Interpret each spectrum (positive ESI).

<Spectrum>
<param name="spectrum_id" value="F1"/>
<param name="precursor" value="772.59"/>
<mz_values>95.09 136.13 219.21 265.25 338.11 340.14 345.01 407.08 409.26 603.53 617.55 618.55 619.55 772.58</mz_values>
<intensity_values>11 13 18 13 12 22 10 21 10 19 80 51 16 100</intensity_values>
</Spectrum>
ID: Best ion formula, uncertain: C43H83NO8P+. Estimated probability 0.57. RT = 6.9 min

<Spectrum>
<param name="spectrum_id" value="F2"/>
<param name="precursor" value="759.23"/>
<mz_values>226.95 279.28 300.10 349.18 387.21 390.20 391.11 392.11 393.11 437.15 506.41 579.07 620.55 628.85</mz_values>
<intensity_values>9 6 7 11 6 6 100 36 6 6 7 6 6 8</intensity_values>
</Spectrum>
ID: Best ion formula, uncertain: C42H42NaO8P2+. Another ion of the same compound would help confirm this. Estimated probability 0.57. RT = 7.0 min

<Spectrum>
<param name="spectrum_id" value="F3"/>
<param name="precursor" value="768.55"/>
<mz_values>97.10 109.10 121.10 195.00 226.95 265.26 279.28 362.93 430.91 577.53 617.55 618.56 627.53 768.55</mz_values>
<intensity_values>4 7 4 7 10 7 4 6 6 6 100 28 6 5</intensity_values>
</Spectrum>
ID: Best ion formula, uncertain: C43H79NO8P+. Estimated probability 0.57. RT = 9.6 min

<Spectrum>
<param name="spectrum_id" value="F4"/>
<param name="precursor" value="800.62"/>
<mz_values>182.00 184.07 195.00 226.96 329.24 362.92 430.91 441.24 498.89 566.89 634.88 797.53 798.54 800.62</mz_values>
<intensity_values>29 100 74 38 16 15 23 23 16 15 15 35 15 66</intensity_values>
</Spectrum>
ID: Best ion formula, uncertain: C45H87NO8P+. RT = 10.9 min

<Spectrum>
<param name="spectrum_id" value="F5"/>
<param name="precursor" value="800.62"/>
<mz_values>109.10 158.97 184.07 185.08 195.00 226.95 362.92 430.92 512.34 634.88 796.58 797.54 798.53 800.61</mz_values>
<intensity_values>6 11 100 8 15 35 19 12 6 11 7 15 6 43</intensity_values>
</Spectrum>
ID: Likely formula C45H86NO8P ([M+H]+, ion C45H87NO8P+). RT = 11.9 min

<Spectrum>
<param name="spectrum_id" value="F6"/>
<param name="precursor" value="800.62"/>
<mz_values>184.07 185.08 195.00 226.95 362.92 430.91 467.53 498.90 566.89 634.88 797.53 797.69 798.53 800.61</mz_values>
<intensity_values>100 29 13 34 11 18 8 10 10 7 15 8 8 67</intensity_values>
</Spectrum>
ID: Likely formula C45H86NO8P ([M+H]+, ion C45H87NO8P+). RT = 12.4 min

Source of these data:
Species: Cyanobacteria
Instrument: maXis
Preparation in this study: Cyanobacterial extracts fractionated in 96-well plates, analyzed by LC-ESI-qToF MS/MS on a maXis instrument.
Method: LC-ESI-qToF MS/MS, maXis
Dataset: Cyanobacteria
